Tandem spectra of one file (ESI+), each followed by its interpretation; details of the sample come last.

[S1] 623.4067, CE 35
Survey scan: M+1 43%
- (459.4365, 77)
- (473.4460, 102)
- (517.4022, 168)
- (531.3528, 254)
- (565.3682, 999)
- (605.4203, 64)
Tentative composition C40H56NaO4+. It comes off at 56.2 min.

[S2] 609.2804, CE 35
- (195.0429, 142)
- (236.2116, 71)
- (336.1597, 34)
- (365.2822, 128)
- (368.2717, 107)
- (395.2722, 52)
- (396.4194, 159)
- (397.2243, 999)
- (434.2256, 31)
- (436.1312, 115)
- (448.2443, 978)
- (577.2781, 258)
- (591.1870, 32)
Tentatively Reserpine, COC(=O)C1C2CC3c4[nH]c5cc(OC)ccc5c4CCN3CC2CC(OC(=O)c2cc(OC)c(OC)c(OC)c2)C1OC (C33H40N2O9, [M+H]+). This scan alone may not settle the call. It comes off at 56.1 min.
Assigned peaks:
195.0429 = C13H7O2+
Candidates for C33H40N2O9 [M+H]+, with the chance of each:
0.50 Reserpine, COC(=O)C1C2CC3c4[nH]c5cc(OC)ccc5c4CCN3CC2CC(OC(=O)c2cc(OC)c(OC)c(OC)c2)C1OC
0.20 Methoserpidine, COC(=O)C1C2CC3c4[nH]c5ccc(OC)cc5c4CCN3CC2CC(OC(=O)c2cc(OC)c(OC)c(OC)c2)C1OC
0.30 other

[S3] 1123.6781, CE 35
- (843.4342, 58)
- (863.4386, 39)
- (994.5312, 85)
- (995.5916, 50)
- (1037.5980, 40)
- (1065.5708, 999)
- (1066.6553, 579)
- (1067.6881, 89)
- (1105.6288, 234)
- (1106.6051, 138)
Tentative composition C60H92N8NaO11+. This scan alone may not settle the call. Much of the strong signal is not assigned to this ion. It comes off at 56.2 min.

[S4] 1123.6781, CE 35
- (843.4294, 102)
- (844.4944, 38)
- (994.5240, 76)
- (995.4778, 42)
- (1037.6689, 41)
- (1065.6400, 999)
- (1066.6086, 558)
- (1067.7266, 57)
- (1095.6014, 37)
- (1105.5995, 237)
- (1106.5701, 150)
Tentative composition C60H92N8NaO11+. This scan alone may not settle the call. It comes off at 56.0 min.

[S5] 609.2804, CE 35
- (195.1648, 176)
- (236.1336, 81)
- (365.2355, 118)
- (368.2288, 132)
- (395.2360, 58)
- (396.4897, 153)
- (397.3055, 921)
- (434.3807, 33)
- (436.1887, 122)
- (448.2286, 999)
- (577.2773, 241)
Ion formula C33H41N2O9+; adduct and structure open. This scan alone may not settle the call. Much of the strong signal is not assigned to this ion. It comes off at 56.0 min.

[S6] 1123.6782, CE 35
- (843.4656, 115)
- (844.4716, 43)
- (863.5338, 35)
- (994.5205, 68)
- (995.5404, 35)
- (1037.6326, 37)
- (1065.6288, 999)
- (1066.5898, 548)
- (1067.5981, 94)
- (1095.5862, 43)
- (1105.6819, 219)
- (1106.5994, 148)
Likely formula C60H92N8O11 ([M+Na]+, ion C60H92N8NaO11+). It comes off at 56.0 min.
Assigned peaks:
994.5205 = C52H73N7NaO11+ (C8H19N lost)
Candidates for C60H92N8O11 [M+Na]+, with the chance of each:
0.30 Aureobasidin A, CCC(C)C1NC(=O)C2CCCN2C(=O)C(Cc2ccccc2)N(C)C(=O)C(Cc2ccccc2)NC(=O)C(C(C)C)N(C)C(=O)C(C(C)CC)OC(=O)C(C(C)(C)O)N(C)C(=O)C(CC(C)C)NC(=O)C(C(C)C)N(C)C1=O
0.70 other

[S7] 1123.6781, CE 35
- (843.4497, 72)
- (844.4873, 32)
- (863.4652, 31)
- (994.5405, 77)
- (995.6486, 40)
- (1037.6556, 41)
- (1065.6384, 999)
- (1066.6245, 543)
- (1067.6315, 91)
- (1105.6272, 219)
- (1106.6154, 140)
Tentative composition C60H92N8NaO11+. It comes off at 56.1 min.

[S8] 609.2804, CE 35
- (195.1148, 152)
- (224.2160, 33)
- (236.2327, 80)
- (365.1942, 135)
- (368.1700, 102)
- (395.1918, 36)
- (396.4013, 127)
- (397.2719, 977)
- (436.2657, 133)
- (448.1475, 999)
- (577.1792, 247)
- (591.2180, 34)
Tentatively Reserpine, COC(=O)C1C2CC3c4[nH]c5cc(OC)ccc5c4CCN3CC2CC(OC(=O)c2cc(OC)c(OC)c(OC)c2)C1OC (C33H40N2O9, [M+H]+). This scan alone may not settle the call. It comes off at 56.0 min.
Assigned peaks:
368.1700 = C18H26NO7+
Candidates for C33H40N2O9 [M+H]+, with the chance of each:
0.57 Reserpine, COC(=O)C1C2CC3c4[nH]c5cc(OC)ccc5c4CCN3CC2CC(OC(=O)c2cc(OC)c(OC)c(OC)c2)C1OC
0.05 Methoserpidine, COC(=O)C1C2CC3c4[nH]c5ccc(OC)cc5c4CCN3CC2CC(OC(=O)c2cc(OC)c(OC)c(OC)c2)C1OC
0.38 other

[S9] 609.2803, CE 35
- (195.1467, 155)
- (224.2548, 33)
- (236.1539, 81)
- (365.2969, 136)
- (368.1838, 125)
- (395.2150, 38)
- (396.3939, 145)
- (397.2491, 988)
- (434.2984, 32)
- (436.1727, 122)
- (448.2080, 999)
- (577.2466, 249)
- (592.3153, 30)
Likely formula C33H40N2O9 ([M+H]+, ion C33H41N2O9+). This scan alone may not settle the call. It comes off at 56.0 min.
Assigned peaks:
368.1838 = C22H26NO4+
365.2969 = C25H37N2+
Candidates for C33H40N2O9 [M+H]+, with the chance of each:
0.30 Reserpine, COC(=O)C1C2CC3c4[nH]c5cc(OC)ccc5c4CCN3CC2CC(OC(=O)c2cc(OC)c(OC)c(OC)c2)C1OC
0.20 Methoserpidine, COC(=O)C1C2CC3c4[nH]c5ccc(OC)cc5c4CCN3CC2CC(OC(=O)c2cc(OC)c(OC)c(OC)c2)C1OC
0.50 other

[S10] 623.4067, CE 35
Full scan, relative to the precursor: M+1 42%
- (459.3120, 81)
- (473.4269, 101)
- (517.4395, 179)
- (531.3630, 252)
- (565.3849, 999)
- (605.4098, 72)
Tentative composition C40H56NaO4+. This scan alone may not settle the call. Much of the strong signal is not assigned to this ion. It comes off at 56.2 min.

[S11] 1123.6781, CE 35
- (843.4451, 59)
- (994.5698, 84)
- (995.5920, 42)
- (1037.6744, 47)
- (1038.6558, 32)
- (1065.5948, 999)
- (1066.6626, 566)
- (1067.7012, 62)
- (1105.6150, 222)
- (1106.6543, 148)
Tentatively Aureobasidin A, CCC(C)C1NC(=O)C2CCCN2C(=O)C(Cc2ccccc2)N(C)C(=O)C(Cc2ccccc2)NC(=O)C(C(C)C)N(C)C(=O)C(C(C)CC)OC(=O)C(C(C)(C)O)N(C)C(=O)C(CC(C)C)NC(=O)C(C(C)C)N(C)C1=O or a related isomer (C60H92N8O11, [M+Na]+). This scan alone may not settle the call. It comes off at 56.2 min.
Assigned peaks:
1106.6543 = C60H89N7NaO11+ (NH3 lost)
1065.5948 = C56H82N8NaO11+ (C4H10 lost)
1037.6744 = C57H90N8NaO8+ (C3H2O3 lost)
Candidates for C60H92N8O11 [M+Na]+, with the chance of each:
0.14 Aureobasidin A, CCC(C)C1NC(=O)C2CCCN2C(=O)C(Cc2ccccc2)N(C)C(=O)C(Cc2ccccc2)NC(=O)C(C(C)C)N(C)C(=O)C(C(C)CC)OC(=O)C(C(C)(C)O)N(C)C(=O)C(CC(C)C)NC(=O)C(C(C)C)N(C)C1=O
0.86 other

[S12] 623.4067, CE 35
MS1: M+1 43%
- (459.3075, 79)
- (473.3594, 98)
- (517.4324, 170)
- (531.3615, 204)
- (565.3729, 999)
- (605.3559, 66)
Tentative composition C40H56NaO4+. This scan alone may not settle the call. It comes off at 56.1 min.

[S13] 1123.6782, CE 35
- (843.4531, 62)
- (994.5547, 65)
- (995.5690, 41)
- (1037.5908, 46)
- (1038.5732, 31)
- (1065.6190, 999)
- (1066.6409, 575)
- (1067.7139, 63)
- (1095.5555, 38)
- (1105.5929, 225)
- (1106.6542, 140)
Tentatively Aureobasidin A, CCC(C)C1NC(=O)C2CCCN2C(=O)C(Cc2ccccc2)N(C)C(=O)C(Cc2ccccc2)NC(=O)C(C(C)C)N(C)C(=O)C(C(C)CC)OC(=O)C(C(C)(C)O)N(C)C(=O)C(CC(C)C)NC(=O)C(C(C)C)N(C)C1=O or a related isomer (C60H92N8O11, [M+Na]+). It comes off at 56.1 min.
Assigned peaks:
1106.6542 = C60H89N7NaO11+ (NH3 lost)
1066.6409 = C59H89N5NaO11+ (CH3N3 lost)
1065.6190 = C58H86N6NaO11+ (C2H6N2 lost)
1037.5908 = C56H82N6NaO11+ (C4H10N2 lost)

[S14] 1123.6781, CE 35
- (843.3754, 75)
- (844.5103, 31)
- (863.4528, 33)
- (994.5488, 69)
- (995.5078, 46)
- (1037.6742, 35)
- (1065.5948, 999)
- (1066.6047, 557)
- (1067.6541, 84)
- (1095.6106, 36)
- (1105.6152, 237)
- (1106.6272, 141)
Tentatively Aureobasidin A, CCC(C)C1NC(=O)C2CCCN2C(=O)C(Cc2ccccc2)N(C)C(=O)C(Cc2ccccc2)NC(=O)C(C(C)C)N(C)C(=O)C(C(C)CC)OC(=O)C(C(C)(C)O)N(C)C(=O)C(CC(C)C)NC(=O)C(C(C)C)N(C)C1=O or a related isomer (C60H92N8O11, [M+Na]+). This scan alone may not settle the call. It comes off at 56.1 min.
Assigned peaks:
1065.5948 = C56H82N8NaO11+ (C4H10 lost)
994.5488 = C54H77N5NaO11+ (C6H15N3 lost)
Candidates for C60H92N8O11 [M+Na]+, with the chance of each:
0.68 Aureobasidin A, CCC(C)C1NC(=O)C2CCCN2C(=O)C(Cc2ccccc2)N(C)C(=O)C(Cc2ccccc2)NC(=O)C(C(C)C)N(C)C(=O)C(C(C)CC)OC(=O)C(C(C)(C)O)N(C)C(=O)C(CC(C)C)NC(=O)C(C(C)C)N(C)C1=O
0.32 other

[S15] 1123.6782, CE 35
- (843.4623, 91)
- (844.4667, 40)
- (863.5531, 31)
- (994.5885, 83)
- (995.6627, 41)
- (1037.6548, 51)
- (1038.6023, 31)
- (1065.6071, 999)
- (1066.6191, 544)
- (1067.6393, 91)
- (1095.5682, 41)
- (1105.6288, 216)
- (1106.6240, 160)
Tentatively Aureobasidin A, CCC(C)C1NC(=O)C2CCCN2C(=O)C(Cc2ccccc2)N(C)C(=O)C(Cc2ccccc2)NC(=O)C(C(C)C)N(C)C(=O)C(C(C)CC)OC(=O)C(C(C)(C)O)N(C)C(=O)C(CC(C)C)NC(=O)C(C(C)C)N(C)C1=O or a related isomer (C60H92N8O11, [M+Na]+). This scan alone may not settle the call. It comes off at 56.0 min.
Assigned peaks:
1066.6191 = C57H85N7NaO11+ (C3H7N lost)
1065.6071 = C56H82N8NaO11+ (C4H10 lost)
Candidates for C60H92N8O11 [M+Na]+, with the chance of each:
0.68 Aureobasidin A, CCC(C)C1NC(=O)C2CCCN2C(=O)C(Cc2ccccc2)N(C)C(=O)C(Cc2ccccc2)NC(=O)C(C(C)C)N(C)C(=O)C(C(C)CC)OC(=O)C(C(C)(C)O)N(C)C(=O)C(CC(C)C)NC(=O)C(C(C)C)N(C)C1=O
0.32 other

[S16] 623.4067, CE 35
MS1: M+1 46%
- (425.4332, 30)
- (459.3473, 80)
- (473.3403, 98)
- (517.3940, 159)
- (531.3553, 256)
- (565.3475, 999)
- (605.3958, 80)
Tentative composition C40H56NaO4+. This scan alone may not settle the call. Much of the strong signal is not assigned to this ion. It comes off at 56.1 min.

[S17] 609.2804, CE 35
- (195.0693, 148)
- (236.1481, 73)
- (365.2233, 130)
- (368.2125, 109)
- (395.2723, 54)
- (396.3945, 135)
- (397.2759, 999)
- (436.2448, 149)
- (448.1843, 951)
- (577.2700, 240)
Tentatively Reserpine, COC(=O)C1C2CC3c4[nH]c5cc(OC)ccc5c4CCN3CC2CC(OC(=O)c2cc(OC)c(OC)c(OC)c2)C1OC (C33H40N2O9, [M+H]+). This scan alone may not settle the call. It comes off at 56.1 min.
Assigned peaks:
397.2759 = C26H37O3+
236.1481 = C10H22NO5+
Candidates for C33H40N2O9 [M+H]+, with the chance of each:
0.58 Reserpine, COC(=O)C1C2CC3c4[nH]c5cc(OC)ccc5c4CCN3CC2CC(OC(=O)c2cc(OC)c(OC)c(OC)c2)C1OC
0.05 Methoserpidine, COC(=O)C1C2CC3c4[nH]c5ccc(OC)cc5c4CCN3CC2CC(OC(=O)c2cc(OC)c(OC)c(OC)c2)C1OC
0.37 other

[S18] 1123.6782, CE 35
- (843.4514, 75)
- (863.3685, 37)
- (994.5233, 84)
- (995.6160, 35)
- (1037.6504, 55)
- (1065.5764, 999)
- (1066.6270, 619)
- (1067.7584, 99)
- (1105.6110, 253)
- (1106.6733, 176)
Tentative composition C60H92N8NaO11+. This scan alone may not settle the call. Much of the strong signal is not assigned to this ion. It comes off at 56.1 min.

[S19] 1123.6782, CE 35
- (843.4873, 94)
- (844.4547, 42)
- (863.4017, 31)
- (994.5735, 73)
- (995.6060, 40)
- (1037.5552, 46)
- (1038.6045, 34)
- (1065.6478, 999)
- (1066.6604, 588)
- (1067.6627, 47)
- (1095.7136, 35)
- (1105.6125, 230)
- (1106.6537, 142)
Tentative composition C60H92N8NaO11+. It comes off at 56.0 min.

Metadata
Source given for the study: Cucurbita maxima
Acquired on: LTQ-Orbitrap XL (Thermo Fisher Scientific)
This injection: isolate: KDRI2022_SE67_CM0001; tissue: fruit; treatment: raw
Study: LC-MS analysis of boiled squash
